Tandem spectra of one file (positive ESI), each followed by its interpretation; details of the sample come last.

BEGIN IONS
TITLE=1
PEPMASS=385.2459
83.0543 2
102.0111 21
103.0146 2
109.1033 3
118.9729 11 C2H3N2S2+
120.9673 4
127.0067 2
160.9969 39
161.9950 3
162.9914 6
169.9696 2
180.7899 3
189.1286 3
193.2001 2
214.1333 3
231.1062 3
273.1204 100 C11H21N4S2+
274.1230 15
275.1203 11
276.1000 3
282.2771 3
385.2474 39 C19H37N4S2+ (precursor)
END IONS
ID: Likely formula C19H36N4S2 ([M+H]+, ion C19H37N4S2+). Confidence 0.80. It comes off at 446 s.
Ranked candidates for C19H36N4S2 [M+H]+: 0.23 4,6-bis(octylsulfanyl)-1,3,5-triazin-2-amine, CCCCCCCCSc1nc(N)nc(SCCCCCCCC)n1 | 0.09 6-(dioctylamino)-1H-1,3,5-triazine-2,4-dithione, CCCCCCCCN(CCCCCCCC)c1nc(=S)[nH]c(=S)[nH]1 | 0.07 CCCCC(CC)CSc1nc(N)nc(SCC(CC)CCCC)n1 (in silico) | 0.03 6-[bis(2-ethylhexyl)amino]-1H-1,3,5-triazine-2,4-dithione, CCCCC(CC)CN(CC(CC)CCCC)c1nc(=S)[nH]c(=S)[nH]1 | 0.58 other

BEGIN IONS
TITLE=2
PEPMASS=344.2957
171.1341 2
192.1375 3 C12H18NO+
226.1609 2
228.2265 2
245.1792 5
251.0324 2
257.1897 3 C18H25O+ (C5H13N lost)
258.1720 3
259.1971 2
292.9881 2
300.2442 2
314.2465 4 C21H32NO+ (C2H6 lost)
328.2620 20 C22H34NO+ (CH4 lost)
329.2681 1
330.2672 3
344.2944 100 C23H38NO+ (precursor)
END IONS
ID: Tentative composition C23H38NO+. This scan alone may not settle the call. Confidence 0.65. It comes off at 455 s.

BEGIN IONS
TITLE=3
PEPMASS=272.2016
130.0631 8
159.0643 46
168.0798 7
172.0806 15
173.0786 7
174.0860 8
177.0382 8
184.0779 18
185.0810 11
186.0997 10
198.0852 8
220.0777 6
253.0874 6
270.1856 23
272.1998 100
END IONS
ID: Tentative composition C18H26NO+. This scan alone may not settle the call. It comes off at 444 s.

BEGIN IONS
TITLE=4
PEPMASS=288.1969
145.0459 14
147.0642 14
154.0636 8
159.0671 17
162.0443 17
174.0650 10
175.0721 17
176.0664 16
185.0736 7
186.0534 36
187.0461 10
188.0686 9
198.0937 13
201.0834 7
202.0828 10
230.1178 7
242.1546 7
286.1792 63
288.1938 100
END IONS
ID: Ion formula C18H26NO2+; adduct and structure open. This scan alone may not settle the call. It comes off at 449 s.

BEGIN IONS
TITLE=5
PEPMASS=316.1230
105.0454 6
106.0486 5
107.0487 9 C7H7O+
119.0883 8
122.0699 5 C6H8N3+
123.0815 5 C8H11O+
126.0097 6 C6H5ClN+
154.0186 8
156.0127 6
163.1105 4
196.0805 9
197.0776 12
217.0306 4
218.0396 4
231.0361 5
260.0580 100 C13H11ClN3O+ (piece *c1cc(C)cc(-n2nc3ccc(Cl)cc3n2)c1O)
261.0628 21
262.0572 26
263.0496 8
300.0853 8
314.2180 4
316.1206 27 C17H19ClN3O+ (precursor)
END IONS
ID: Likely Bumetrizole, Cc1cc(-n2nc3ccc(Cl)cc3n2)c(O)c(C(C)(C)C)c1 (C17H18ClN3O, [M+H]+). Confidence 0.85. It comes off at 432 s.
Ranked candidates for C17H18ClN3O [M+H]+: 0.85 Bumetrizole, Cc1cc(-n2nc3ccc(Cl)cc3n2)c(O)c(C(C)(C)C)c1 | 0.15 other

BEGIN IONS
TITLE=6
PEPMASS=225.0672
130.0341 7
152.0497 6 C11H6N+ (C2H3NO2 lost)
153.0465 16
154.0482 4
170.0689 4
179.0599 100 C12H7N2+ (CH2O2 lost)
180.0542 8
181.0638 7
197.0639 9
199.1002 6
207.0600 19
208.0486 5
220.0871 4
225.0666 9 C13H9N2O2+ (precursor)
END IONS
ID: Likely phenazine-1-carboxylic acid, O=C(O)c1cccc2nc3ccccc3nc12 (C13H8N2O2, [M+H]+). This scan alone may not settle the call. Confidence 0.90. It comes off at 444 s.
Ranked candidates for C13H8N2O2 [M+H]+: 0.90 phenazine-1-carboxylic acid, O=C(O)c1cccc2nc3ccccc3nc12 | 0.10 other

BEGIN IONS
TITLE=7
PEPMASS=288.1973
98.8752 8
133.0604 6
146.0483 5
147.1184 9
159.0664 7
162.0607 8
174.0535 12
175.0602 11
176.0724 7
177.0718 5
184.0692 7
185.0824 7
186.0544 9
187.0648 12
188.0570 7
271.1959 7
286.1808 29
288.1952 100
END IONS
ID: Tentative composition C18H26NO2+. This scan alone may not settle the call. It comes off at 439 s.

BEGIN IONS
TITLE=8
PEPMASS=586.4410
195.1711 7
240.9560 7
270.1576 6
285.2501 4
306.1259 10
307.1311 5
313.3169 5
342.2226 5 C18H33NO3P+
362.1872 25 C20H29NO3P+
418.2454 27
419.2533 6
420.2596 6
474.3138 100 C28H45NO3P+
474.8850 3
475.3092 34
476.3270 7 C28H47NO3P+
530.3710 41 C32H53NO3P+ (C4H8 lost)
531.3768 18
532.3684 8
584.5287 7
END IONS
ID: Likely formula C36H60NO3P ([M+H]+, ion C36H61NO3P+). This scan alone may not settle the call. Confidence 0.77. It comes off at 504 s.
Ranked candidates for C36H60NO3P [M+H]+: 0.09 CCCCN(CCCC)P(=O)(Oc1ccc(C(C)(C)C)cc1C(C)(C)C)Oc1ccc(C(C)(C)C)cc1C(C)(C)C (in silico) | 0.03 CC(C)(C)c1cc(C(C)(C)C)c(OP(N)(=O)Oc2c(C(C)(C)C)cc(C(C)(C)C)cc2C(C)(C)C)c(C(C)(C)C)c1 (in silico) | 0.88 other

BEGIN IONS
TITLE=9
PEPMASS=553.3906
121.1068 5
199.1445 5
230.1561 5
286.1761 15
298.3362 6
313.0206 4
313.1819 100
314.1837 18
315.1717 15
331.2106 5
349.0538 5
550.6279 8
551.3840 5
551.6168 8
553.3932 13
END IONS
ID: Tentative composition C30H58NaO5S+. Confidence 0.71. It comes off at 479 s.
Ranked candidates for C30H58O5S [M+Na]+: 0.37 Didodecyl 3,3'-sulphinylbispropionate, CCCCCCCCCCCCOC(=O)CC[S+]([O-])CCC(=O)OCCCCCCCCCCCC | 0.63 other

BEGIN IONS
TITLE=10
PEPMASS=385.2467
102.0105 34
104.0105 2
118.9734 11 C2H3N2S2+
160.9943 52
161.1331 2
161.9937 7
231.1000 3
273.1198 100 C11H21N4S2+
274.1210 24
275.1163 7
385.2430 43 C19H37N4S2+ (precursor)
END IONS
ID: Likely formula C19H36N4S2 ([M+H]+, ion C19H37N4S2+). Confidence 0.82. It comes off at 449 s.
Ranked candidates for C19H36N4S2 [M+H]+: 0.23 4,6-bis(octylsulfanyl)-1,3,5-triazin-2-amine, CCCCCCCCSc1nc(N)nc(SCCCCCCCC)n1 | 0.09 6-(dioctylamino)-1H-1,3,5-triazine-2,4-dithione, CCCCCCCCN(CCCCCCCC)c1nc(=S)[nH]c(=S)[nH]1 | 0.07 CCCCC(CC)CSc1nc(N)nc(SCC(CC)CCCC)n1 (in silico) | 0.03 6-[bis(2-ethylhexyl)amino]-1H-1,3,5-triazine-2,4-dithione, CCCCC(CC)CN(CC(CC)CCCC)c1nc(=S)[nH]c(=S)[nH]1 | 0.58 other

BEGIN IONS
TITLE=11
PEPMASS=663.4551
251.0435 5
266.0464 5
307.0986 6
308.1159 8
327.0839 5
363.1677 4 C20H28O4P+
382.7096 5
383.1364 7 C22H24O4P+
439.2012 52 C26H32O4P+
440.2037 11
441.2117 8
495.2648 100 C30H40O4P+
496.2624 36
551.3243 62 C34H48O4P+
552.3259 25
553.0464 5
554.3438 5
607.3877 13 C38H56O4P+ (C4H8 lost)
608.4019 21
609.3893 6
663.4573 9 C42H64O4P+ (precursor)
END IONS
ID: Likely Tris(2,4-di-tert-butylphenyl)phosphate, CC(C)(C)c1ccc(OP(=O)(Oc2ccc(C(C)(C)C)cc2C(C)(C)C)Oc2ccc(C(C)(C)C)cc2C(C)(C)C)c(C(C)(C)C)c1 (C42H63O4P, [M+H]+). Confidence 0.83. It comes off at 460 s.
Ranked candidates for C42H63O4P [M+H]+: 0.83 Tris(2,4-di-tert-butylphenyl)phosphate, CC(C)(C)c1ccc(OP(=O)(Oc2ccc(C(C)(C)C)cc2C(C)(C)C)Oc2ccc(C(C)(C)C)cc2C(C)(C)C)c(C(C)(C)C)c1 | 0.17 other

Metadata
Species: Pseudomonas aeruginosa
Acquired on: microTOF LC
Sample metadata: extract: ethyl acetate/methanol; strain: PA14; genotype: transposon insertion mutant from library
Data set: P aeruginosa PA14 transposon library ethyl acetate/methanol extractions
Keywords: proteomics
Accession: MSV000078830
